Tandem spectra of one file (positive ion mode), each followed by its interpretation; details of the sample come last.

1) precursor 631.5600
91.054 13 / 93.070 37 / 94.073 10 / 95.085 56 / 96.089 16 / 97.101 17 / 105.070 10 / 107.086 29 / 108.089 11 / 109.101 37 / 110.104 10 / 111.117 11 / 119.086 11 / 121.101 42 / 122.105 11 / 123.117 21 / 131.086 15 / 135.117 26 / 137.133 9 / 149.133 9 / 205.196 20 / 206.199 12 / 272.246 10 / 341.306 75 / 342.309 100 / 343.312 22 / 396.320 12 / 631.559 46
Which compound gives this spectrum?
By mass alone: 149.133 C11H17+, 137.133 C10H17+, 135.117 C10H15+, 131.086 C10H11+, 123.117 C9H15+, 121.101 C9H13+, 119.086 C9H11+, 111.117 C8H15+, 109.101 C8H13+, 107.086 C8H11+, 105.070 C8H9+, 97.101 C7H13+, 95.085 C7H11+, 93.070 C7H9+, 91.054 C7H7+. It comes off at 1118 s.

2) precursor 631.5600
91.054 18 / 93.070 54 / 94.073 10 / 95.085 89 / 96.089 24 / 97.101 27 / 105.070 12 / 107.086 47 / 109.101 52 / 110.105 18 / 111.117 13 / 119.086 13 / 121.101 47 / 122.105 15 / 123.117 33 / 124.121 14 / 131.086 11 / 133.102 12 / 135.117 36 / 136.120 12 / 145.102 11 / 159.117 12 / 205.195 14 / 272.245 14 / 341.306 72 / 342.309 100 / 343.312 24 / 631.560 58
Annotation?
By mass alone: 159.117 C12H15+, 145.102 C11H13+, 135.117 C10H15+, 133.102 C10H13+, 131.086 C10H11+, 123.117 C9H15+, 121.101 C9H13+, 119.086 C9H11+, 111.117 C8H15+, 109.101 C8H13+, 107.086 C8H11+, 105.070 C8H9+, 97.101 C7H13+, 95.085 C7H11+, 93.070 C7H9+, 91.054 C7H7+. It comes off at 1127 s.

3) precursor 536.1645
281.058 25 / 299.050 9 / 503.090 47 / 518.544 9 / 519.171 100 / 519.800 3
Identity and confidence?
Reads as siloxane background ion. This scan alone may not settle the call. Estimated probability 0.93. It comes off at 1133 s.

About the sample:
Sample origin: Homo sapiens
Instrument: LTQ Orbitrap Velos
Preparation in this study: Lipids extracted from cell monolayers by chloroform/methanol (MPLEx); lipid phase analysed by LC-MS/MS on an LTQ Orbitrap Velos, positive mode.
Treatment: Ebola virus infection
Extract: chloroform/methanol lipid phase (MPLEx)
Method: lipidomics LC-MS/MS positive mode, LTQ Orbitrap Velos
Material: hepatocarcinoma cell line cells
Time: 48 h
Title: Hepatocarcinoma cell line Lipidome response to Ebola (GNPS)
